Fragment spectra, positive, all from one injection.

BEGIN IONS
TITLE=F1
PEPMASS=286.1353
98.0600 56 C5H8NO+
110.0703 97
116.0696 999 C5H10NO2+
117.0735 72
143.0810 62
143.1174 243
171.1116 62
173.0924 117 C10H14NaO+
183.1491 55
187.1072 99 C11H16NaO+ loss of C4H5NO2
END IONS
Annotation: Best ion formula, uncertain: C15H21NNaO3+. (p = 0.65). Eluted at 132 s.

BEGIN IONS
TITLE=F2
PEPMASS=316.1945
95.0586 169 C5H7N2+
98.0588 271 C5H8NO+
102.0543 223 C4H8NO2+
112.0862 257 C5H10N3+
116.0692 480 C5H10NO2+
130.0641 437 C9H8N+
142.0854 280 C7H12NO2+
203.1138 999 C7H15N4O3+
271.1754 201 C12H23N4O3+ loss of CH3NO
316.1987 189 C13H26N5O4+ precursor
END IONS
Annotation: C13H26N5O4+; most likely C13H25N5O4 as [M+H]+. No structure assigned. (p = 0.81). Eluted at 133 s.

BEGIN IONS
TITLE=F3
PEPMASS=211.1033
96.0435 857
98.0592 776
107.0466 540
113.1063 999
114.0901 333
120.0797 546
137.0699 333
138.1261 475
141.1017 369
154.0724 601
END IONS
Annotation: Low-mass fragments fit 113.1063 C6H13N2+. Eluted at 133 s.

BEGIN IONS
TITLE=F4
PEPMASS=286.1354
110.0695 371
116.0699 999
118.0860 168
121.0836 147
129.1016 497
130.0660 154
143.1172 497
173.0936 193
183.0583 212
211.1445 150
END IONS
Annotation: Low-mass fragments fit 121.0836 C5H13O3+, 118.0860 C5H12NO2+, 116.0699 C5H10NO2+. Eluted at 139 s.

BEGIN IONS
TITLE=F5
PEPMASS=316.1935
98.0589 260 C5H8NO+
102.0538 203 C4H8NO2+
112.0853 208 C5H10N3+
115.0852 329 C5H11N2O+
116.0694 345 C5H10NO2+
130.0648 280 C9H8N+
142.0868 195 C7H12NO2+
203.1139 999 C7H15N4O3+
257.1502 182 C12H21N2O4+ loss of CH5N3
271.1764 193 C12H23N4O3+ loss of CH3NO
END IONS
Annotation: C13H26N5O4+; most likely C13H25N5O4 as [M+H]+. No structure assigned. (p = 0.81). Eluted at 139 s.

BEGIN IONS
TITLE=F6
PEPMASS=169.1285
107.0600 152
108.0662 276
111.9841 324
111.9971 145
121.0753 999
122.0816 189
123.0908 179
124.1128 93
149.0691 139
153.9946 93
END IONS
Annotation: Unknown. Eluted at 141 s.

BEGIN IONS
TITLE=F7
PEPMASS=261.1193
98.0588 245 C5H8NO+
107.0480 999 C7H7O+
108.0512 68
113.0697 135 C5H9N2O+
119.0482 115 C8H7O+
136.0749 636 C8H10NO+
137.0775 57
154.0730 207
155.0806 152 C7H11N2O2+
261.1231 70 C14H17N2O3+ precursor
END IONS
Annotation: [M+H]+ of C14H16N2O3; probably cyclo(tyrosyl-prolyl), O=C1NC(Cc2ccc(O)cc2)C(=O)N2CCCC12 or a near isomer. (p = 0.87). Eluted at 142 s.
Chance of each structure for C14H16N2O3 [M+H]+: cyclo(tyrosyl-prolyl), O=C1NC(Cc2ccc(O)cc2)C(=O)N2CCCC12 87%; O=C1NC2CCCN(C2=O)C1Cc1ccc(O)cc1 4%; something else 9%

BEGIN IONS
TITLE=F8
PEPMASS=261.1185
98.0587 276 C5H8NO+
107.0480 999 C7H7O+
108.0515 66
113.0699 119 C5H9N2O+
119.0485 110 C8H7O+
136.0750 748 C8H10NO+
137.0780 57
147.0434 37
154.0731 211
155.0805 172 C7H11N2O2+
END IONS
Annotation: [M+H]+ of C14H16N2O3; probably cyclo(tyrosyl-prolyl), O=C1NC(Cc2ccc(O)cc2)C(=O)N2CCCC12 or a near isomer. Likely class: Carboxylic acids and derivatives. (p = 0.87). Eluted at 143 s.
Chance of each structure for C14H16N2O3 [M+H]+: cyclo(tyrosyl-prolyl), O=C1NC(Cc2ccc(O)cc2)C(=O)N2CCCC12 87%; O=C1NC2CCCN(C2=O)C1Cc1ccc(O)cc1 4%; something else 9%

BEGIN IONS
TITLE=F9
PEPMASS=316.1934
95.0591 198 C5H7N2+
98.0584 225 C5H8NO+
112.0861 198 C5H10N3+
115.0854 233 C5H11N2O+
116.0702 335 C5H10NO2+
130.0492 150 C5H8NO3+
142.0853 162 C7H12NO2+
175.1184 199 C6H15N4O2+
203.1139 999 C7H15N4O3+
211.1448 153 C11H19N2O2+
END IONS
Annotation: C13H26N5O4+; most likely C13H25N5O4 as [M+H]+. No structure assigned. (p = 0.82). Eluted at 143 s.

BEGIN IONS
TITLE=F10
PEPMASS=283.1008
110.0705 212
116.0693 999 C5H10NO2+
120.0794 704
143.1187 230
173.0904 215
183.0585 201
191.0852 634
192.0920 861
220.0873 615
221.0930 197
END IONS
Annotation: [M+Na]+ of C14H16N2O3; a weak lead is cyclo(tyrosyl-prolyl), O=C1NC(Cc2ccc(O)cc2)C(=O)N2CCCC12 or something close to it. This ion alone may not settle the call. (p = 0.67). Eluted at 144 s.

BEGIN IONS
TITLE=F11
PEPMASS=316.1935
98.0586 166 C5H8NO+
102.0538 172 C4H8NO2+
112.0854 202 C5H10N3+
115.0855 169 C5H11N2O+
116.0699 427 C5H10NO2+
130.0496 214 C5H8NO3+
142.0857 306 C7H12NO2+
148.0594 197
203.1135 999 C7H15N4O3+
316.1973 246 C13H26N5O4+ precursor
END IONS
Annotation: C13H26N5O4+; most likely C13H25N5O4 as [M+H]+. No structure assigned. (p = 0.81). Eluted at 153 s.

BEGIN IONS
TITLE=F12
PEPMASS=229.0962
98.0587 43 C5H8NO+
116.0676 49
125.0701 999 C6H9N2O+
126.0724 80
153.0656 44 C7H9N2O2+ loss of C3H8S
153.1022 187 C8H13N2O+ loss of C2H4OS
158.0270 61 C6H8NO2S+ loss of C4H9N
181.0971 503 C9H13N2O2+ loss of CH4S
182.0999 61
212.0381 113
END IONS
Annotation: [M+H]+ of C10H16N2O2S; a weak lead is cyclo(methionylpropyl), CSCCC1NC(=O)C2CCCN2C1=O or something close to it. (p = 0.53). Eluted at 164 s.
Chance of each structure for C10H16N2O2S [M+H]+: cyclo(methionylpropyl), CSCCC1NC(=O)C2CCCN2C1=O 53%; something else 47%

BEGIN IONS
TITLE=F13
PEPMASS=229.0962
125.0702 999 C6H9N2O+
126.0735 84
143.0723 52
153.0654 26
153.1022 174 C8H13N2O+ loss of C2H4OS
158.0284 49
158.0969 82
181.0972 591 C9H13N2O2+ loss of CH4S
182.1002 53
212.0380 83
END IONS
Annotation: [M+H]+ of C10H16N2O2S; a weak lead is cyclo(methionylpropyl), CSCCC1NC(=O)C2CCCN2C1=O or something close to it. (p = 0.56). Eluted at 195 s.
Chance of each structure for C10H16N2O2S [M+H]+: cyclo(methionylpropyl), CSCCC1NC(=O)C2CCCN2C1=O 56%; something else 44%

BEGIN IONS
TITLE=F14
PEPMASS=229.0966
125.0700 999 C6H9N2O+
126.0733 51
143.0725 62
153.0652 43 C7H9N2O2+ loss of C3H8S
153.1015 205 C8H13N2O+ loss of C2H4OS
158.0270 41 C6H8NO2S+ loss of C4H9N
158.0966 91
181.0971 565 C9H13N2O2+ loss of CH4S
182.1008 62
212.0376 78
END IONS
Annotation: [M+H]+ of C10H16N2O2S; a weak lead is cyclo(methionylpropyl), CSCCC1NC(=O)C2CCCN2C1=O or something close to it. (p = 0.56). Eluted at 197 s.
Chance of each structure for C10H16N2O2S [M+H]+: cyclo(methionylpropyl), CSCCC1NC(=O)C2CCCN2C1=O 56%; something else 44%

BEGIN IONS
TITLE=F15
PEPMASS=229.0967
108.0432 59 C6H6NO+
125.0701 999 C6H9N2O+
126.0729 57
143.0722 91
153.1017 211 C8H13N2O+ loss of C2H4OS
158.0277 71 C6H8NO2S+ loss of C4H9N
158.0966 116
181.0973 547 C9H13N2O2+ loss of CH4S
182.0994 60
212.0378 107
END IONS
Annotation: [M+H]+ of C10H16N2O2S; a weak lead is cyclo(methionylpropyl), CSCCC1NC(=O)C2CCCN2C1=O or something close to it. (p = 0.54). Eluted at 198 s.
Chance of each structure for C10H16N2O2S [M+H]+: cyclo(methionylpropyl), CSCCC1NC(=O)C2CCCN2C1=O 54%; something else 46%

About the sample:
Source: Photorhabdus or Xenorhabdus
Mass spectrometer: impact
Study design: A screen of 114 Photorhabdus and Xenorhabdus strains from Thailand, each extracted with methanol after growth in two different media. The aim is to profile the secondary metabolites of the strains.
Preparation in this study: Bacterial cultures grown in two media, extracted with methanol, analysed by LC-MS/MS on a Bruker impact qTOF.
Material: bacterial culture extract
Extract: methanol
Method: Bruker impact qTOF LC-MS/MS
Dataset: PhotoXeno Thai screen
Keywords: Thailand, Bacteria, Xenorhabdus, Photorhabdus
